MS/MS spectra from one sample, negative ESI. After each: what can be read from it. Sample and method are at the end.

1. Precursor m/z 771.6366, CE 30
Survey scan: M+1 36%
78.9580 <41> O3P- | 118.0604 <8> | 145.0313 <10> | 168.0422 <100> C4H11NO4P- | 256.2786 <9> | 297.9971 <9> | 302.8285 <35> | 314.7155 <9> | 402.9287 <8> | 475.2016 <9> | 519.7670 <9> | 542.5643 <9> | 734.5081 <11> | 771.6385 <56> precursor
Best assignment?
Tentative composition C44H88N2O6P-. This scan alone may not settle the call. Observed at 16.1 min.

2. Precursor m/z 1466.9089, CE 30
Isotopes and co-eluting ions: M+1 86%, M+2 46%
101.0233 <19> | 171.8948 <15> | 172.9995 <19> | 290.0886 <100> C11H16NO8- | 310.1858 <19> C13H28NO7- | 1041.7002 <22> | 1169.3978 <21>
Best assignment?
Tentative composition C73H132N3O26-. Observed at 15.4 min.
Ranked candidates for C73H133N3O26 [M-H]-: GM2 d18:1/24:0, CCCCCCCCCCCCCC=CC(O)C(COC1OC(CO)C(OC2OC(CO)C(OC3OC(CO)C(O)C(O)C3NC(C)=O)C(OC3(C(=O)O)CC(O)C(NC(C)=O)C(C(O)C(O)CO)O3)C2O)C(O)C1O)NC(=O)CCCCCCCCCCCCCCCCCCCCCCC 0.46; something else 0.54

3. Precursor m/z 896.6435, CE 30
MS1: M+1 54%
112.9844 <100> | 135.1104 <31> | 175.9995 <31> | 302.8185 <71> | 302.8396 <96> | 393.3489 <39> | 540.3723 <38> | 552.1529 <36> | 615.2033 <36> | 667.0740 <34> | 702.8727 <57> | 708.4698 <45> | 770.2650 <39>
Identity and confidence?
Tentative composition C48H89F3NO10-. This ion alone may not settle the call. Some main peaks are unassigned, so the spectrum may be mixed. Observed at 15.9 min.

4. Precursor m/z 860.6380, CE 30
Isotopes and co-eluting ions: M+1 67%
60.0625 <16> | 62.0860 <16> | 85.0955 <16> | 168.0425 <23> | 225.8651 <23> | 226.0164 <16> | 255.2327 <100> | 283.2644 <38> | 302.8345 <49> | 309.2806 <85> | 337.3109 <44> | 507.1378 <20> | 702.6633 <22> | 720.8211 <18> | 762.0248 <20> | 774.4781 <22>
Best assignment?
Ion C47H91NO10P-, likely [M+HCOO]- of C46H90NO8P; structure open. Observed at 16.0 min.

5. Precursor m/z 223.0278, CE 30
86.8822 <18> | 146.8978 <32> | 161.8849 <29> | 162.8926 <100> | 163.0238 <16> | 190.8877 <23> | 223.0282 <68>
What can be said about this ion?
Likely inorganic or metal-containing ion. The spectrum may be mixed. Observed at 16.1 min.

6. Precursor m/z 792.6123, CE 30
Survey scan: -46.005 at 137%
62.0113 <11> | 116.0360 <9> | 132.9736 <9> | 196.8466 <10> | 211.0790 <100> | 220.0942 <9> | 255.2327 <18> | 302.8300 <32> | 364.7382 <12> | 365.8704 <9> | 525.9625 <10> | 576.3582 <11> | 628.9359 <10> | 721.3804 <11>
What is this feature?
Tentative composition C43H87NO9P-. Some main peaks are unassigned, so the spectrum may be mixed. Observed at 15.7 min.

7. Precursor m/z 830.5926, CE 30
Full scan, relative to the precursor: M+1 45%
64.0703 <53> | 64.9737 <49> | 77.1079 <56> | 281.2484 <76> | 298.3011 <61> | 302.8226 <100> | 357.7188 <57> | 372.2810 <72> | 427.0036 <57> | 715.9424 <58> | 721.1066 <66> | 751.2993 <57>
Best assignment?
Tentative composition C45H85NO10P-. This scan alone may not settle the call. Some main peaks are unassigned, so the spectrum may be mixed. Observed at 15.6 min.

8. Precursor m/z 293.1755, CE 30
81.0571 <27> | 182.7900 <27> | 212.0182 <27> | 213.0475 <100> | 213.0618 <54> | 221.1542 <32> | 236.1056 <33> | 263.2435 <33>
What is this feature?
Tentative composition C17H25O4-. Some main peaks are unassigned, so the spectrum may be mixed. Observed at 15.7 min.

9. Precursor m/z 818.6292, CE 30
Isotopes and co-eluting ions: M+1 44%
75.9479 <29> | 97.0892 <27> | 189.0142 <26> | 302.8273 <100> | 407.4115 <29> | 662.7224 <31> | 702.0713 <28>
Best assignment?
Tentative composition C46H89ClNO8-. This ion alone may not settle the call. Some main peaks are unassigned, so the spectrum may be mixed. Observed at 15.9 min.

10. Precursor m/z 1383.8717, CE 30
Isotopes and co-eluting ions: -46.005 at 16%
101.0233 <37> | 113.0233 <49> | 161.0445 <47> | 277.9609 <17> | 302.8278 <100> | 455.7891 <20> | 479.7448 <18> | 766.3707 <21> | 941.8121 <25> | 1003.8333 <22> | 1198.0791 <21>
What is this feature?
Tentative composition C69H127N2O25-. This spectrum alone may not be enough to confirm it. Some main peaks are unassigned, so the spectrum may be mixed. Observed at 16.1 min.

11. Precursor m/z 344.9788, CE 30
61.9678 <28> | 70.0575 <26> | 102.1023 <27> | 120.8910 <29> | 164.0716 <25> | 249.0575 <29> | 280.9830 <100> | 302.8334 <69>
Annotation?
Likely inorganic or metal-containing ion. This scan alone may not settle the call. Observed at 15.9 min.

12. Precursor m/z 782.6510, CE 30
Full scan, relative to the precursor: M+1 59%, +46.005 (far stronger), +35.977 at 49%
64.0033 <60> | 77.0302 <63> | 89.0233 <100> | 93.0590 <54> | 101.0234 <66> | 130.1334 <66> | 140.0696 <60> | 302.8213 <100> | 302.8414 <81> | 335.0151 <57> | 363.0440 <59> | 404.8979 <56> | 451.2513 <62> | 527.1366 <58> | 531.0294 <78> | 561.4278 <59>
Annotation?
Tentative composition C46H88NO8-. Some main peaks are unassigned, so the spectrum may be mixed. Observed at 15.9 min.

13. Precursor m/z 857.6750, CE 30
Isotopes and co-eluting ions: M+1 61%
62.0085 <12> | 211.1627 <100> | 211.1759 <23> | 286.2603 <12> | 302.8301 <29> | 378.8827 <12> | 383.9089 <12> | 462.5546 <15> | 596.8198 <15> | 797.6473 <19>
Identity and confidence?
Tentative composition C48H94N2O8P-. Observed at 15.3 min.

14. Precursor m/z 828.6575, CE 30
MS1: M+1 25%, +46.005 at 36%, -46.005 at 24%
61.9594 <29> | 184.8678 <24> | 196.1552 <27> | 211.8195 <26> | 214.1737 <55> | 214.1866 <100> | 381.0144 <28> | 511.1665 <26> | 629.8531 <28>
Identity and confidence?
Tentative composition C47H90NO10-. This ion alone may not settle the call. Some main peaks are unassigned, so the spectrum may be mixed. Observed at 15.9 min.

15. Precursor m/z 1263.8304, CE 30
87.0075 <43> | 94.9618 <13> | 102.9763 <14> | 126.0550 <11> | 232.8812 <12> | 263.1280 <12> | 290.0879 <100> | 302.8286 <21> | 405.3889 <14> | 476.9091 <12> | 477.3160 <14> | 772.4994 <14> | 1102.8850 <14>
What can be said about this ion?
[M-H]- of C65H120N2O21; a weak lead is GM3 d18:0/24:1, CCCCCCCCC=CCCCCCCCCCCCCCC(=O)NC(COC1OC(CO)C(OC2OC(CO)C(O)C(OC3(C(=O)O)CC(O)C(NC(C)=O)C(C(O)C(O)CO)O3)C2O)C(O)C1O)C(O)CCCCCCCCCCCCCCC or something close to it. Observed at 15.5 min.

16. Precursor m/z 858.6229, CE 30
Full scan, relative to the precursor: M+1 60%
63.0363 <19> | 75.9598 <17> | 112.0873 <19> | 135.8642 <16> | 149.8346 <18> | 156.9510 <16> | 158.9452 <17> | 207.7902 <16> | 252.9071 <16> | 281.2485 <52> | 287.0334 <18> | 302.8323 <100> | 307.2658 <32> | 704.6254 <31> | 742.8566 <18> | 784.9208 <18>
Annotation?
Tentative composition C47H89NO10P-. Some main peaks are unassigned, so the spectrum may be mixed. Observed at 15.3 min.

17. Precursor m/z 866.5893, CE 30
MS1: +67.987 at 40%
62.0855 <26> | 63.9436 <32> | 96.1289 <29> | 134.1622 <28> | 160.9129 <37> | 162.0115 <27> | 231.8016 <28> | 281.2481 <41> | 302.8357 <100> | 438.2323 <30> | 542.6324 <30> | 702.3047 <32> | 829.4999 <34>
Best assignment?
Ion formula C46H86NNaO10P-; adduct and structure open. This ion alone may not settle the call. Some main peaks are unassigned, so the spectrum may be mixed. Observed at 15.9 min.

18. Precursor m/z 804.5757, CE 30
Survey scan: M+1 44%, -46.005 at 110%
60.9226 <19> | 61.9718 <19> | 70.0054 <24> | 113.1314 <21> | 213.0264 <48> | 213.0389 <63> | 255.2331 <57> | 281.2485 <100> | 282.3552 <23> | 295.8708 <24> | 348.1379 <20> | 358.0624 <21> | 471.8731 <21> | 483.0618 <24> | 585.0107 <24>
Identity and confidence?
Ion formula C43H83NO10P-; adduct and structure open. Observed at 15.3 min.

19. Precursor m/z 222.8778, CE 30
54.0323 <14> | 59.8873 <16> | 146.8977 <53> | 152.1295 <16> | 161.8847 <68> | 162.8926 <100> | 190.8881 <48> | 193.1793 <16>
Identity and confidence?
Likely inorganic or metal-containing ion. Observed at 15.4 min.

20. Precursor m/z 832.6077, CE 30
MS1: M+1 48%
62.0805 <20> | 129.9417 <17> | 156.1871 <14> | 246.9063 <14> | 255.2328 <41> C16H31O2- | 281.2483 <100> C18H33O2- | 283.2644 <48> C18H35O2- | 302.8196 <30> | 302.8416 <32> | 309.2799 <22> C20H37O2- | 393.6693 <14> | 400.0439 <14> | 457.2502 <17> C27H38O4P- | 651.4811 <14> | 696.8382 <16> | 773.0648 <14> | 807.4038 <17> | 827.1227 <18>
What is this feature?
Likely the lipid PC 36:1 (C44H86NO8P, [M+HCOO]-). Observed at 15.5 min.

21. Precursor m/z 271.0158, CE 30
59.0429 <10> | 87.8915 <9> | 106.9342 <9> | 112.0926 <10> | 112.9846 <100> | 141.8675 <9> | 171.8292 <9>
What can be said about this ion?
Likely inorganic or metal-containing ion. Observed at 15.3 min.

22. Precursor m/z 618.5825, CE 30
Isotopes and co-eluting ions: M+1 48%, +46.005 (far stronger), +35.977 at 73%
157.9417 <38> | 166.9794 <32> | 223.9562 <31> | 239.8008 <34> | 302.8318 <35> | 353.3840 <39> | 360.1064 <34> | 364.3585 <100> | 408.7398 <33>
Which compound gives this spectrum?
Tentative composition C40H76NO3-. Some main peaks are unassigned, so the spectrum may be mixed. Observed at 15.9 min.

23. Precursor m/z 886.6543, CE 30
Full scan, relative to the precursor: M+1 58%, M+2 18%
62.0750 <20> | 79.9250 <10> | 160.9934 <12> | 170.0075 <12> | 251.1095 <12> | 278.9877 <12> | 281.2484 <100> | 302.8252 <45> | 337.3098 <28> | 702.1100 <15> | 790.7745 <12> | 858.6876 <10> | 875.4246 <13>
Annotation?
Likely the lipid PC 40:2 (C48H92NO8P, [M+HCOO]-). Observed at 16.0 min.

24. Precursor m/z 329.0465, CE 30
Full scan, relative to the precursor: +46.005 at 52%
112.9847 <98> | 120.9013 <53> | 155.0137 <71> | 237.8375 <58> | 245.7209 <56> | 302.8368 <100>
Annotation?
Likely inorganic or metal-containing ion. Observed at 15.7 min.

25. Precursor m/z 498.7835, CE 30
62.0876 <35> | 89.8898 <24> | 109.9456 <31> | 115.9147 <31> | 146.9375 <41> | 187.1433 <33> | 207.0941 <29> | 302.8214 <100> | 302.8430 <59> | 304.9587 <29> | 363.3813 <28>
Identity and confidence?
Likely inorganic or metal-containing ion. Observed at 15.8 min.

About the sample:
Mass spectrometer: Thermo Q Exactive HF-X Orbitrap
Preparation in this study: Cells treated 24 h, MTBE/methanol lipid extraction with SPLASH LIPIDOMIX internal standard; reversed phase C30 LC, Q Exactive HF-X, polarity switching, MS 200-1400 m/z.
Sample: method: data-dependent MS2, negative mode; run type: pooled QC; material: Hep3B Cells; chromatography: Reversed phase; Thermo Accucore C30 (150 x 2.1mm,2.6um)
Dataset: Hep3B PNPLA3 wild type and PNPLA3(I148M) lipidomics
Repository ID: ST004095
